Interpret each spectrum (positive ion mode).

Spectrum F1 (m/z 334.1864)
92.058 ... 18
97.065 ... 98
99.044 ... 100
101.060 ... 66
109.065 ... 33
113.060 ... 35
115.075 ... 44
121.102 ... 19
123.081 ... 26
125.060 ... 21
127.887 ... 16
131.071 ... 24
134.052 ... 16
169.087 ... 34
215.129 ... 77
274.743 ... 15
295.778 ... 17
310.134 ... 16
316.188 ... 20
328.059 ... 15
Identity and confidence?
Ion formula probably C15H28NO7+. The call may need more than this one scan. Retention 10.4 min.
Annotated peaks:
  97.065 = C6H9O+
  99.044 = C5H7O2+
  101.060 = C5H9O2+
  109.065 = C7H9O+
  113.060 = C6H9O2+
  115.075 = C6H11O2+
  121.102 = C9H13+
  123.081 = C8H11O+
  125.060 = C7H9O2+
  131.071 = C6H11O3+
  169.087 = C9H13O3+ loss of C6H15NO4
  215.129 = C11H19O4+ loss of C4H9NO3

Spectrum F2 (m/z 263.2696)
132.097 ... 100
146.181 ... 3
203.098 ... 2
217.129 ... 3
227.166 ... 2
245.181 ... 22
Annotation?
Ion formula probably C14H35N2O2+. A better scan would help confirm this. Much of the strong signal is not assigned to this ion. Retention 10.4 min.

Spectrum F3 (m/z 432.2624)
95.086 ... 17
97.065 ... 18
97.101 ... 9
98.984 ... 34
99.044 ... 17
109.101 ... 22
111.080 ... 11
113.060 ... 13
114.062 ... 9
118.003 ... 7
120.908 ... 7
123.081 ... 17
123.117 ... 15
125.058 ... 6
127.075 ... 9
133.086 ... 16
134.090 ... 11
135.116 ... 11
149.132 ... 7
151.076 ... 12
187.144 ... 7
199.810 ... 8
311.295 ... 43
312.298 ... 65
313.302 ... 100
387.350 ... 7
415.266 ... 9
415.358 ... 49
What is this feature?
By mass alone: 149.132 C11H17+, 135.116 C10H15+, 133.086 C6H13O3+, 123.117 C9H15+, 123.081 C8H11O+, 109.101 C8H13+, 97.101 C7H13+, 95.086 C7H11+. Possible markers: 133.086 (polyethylene glycol unit). Retention 10.4 min.

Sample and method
Source: Homo sapiens
Mass spectrometer: LTQ Velos ETD
This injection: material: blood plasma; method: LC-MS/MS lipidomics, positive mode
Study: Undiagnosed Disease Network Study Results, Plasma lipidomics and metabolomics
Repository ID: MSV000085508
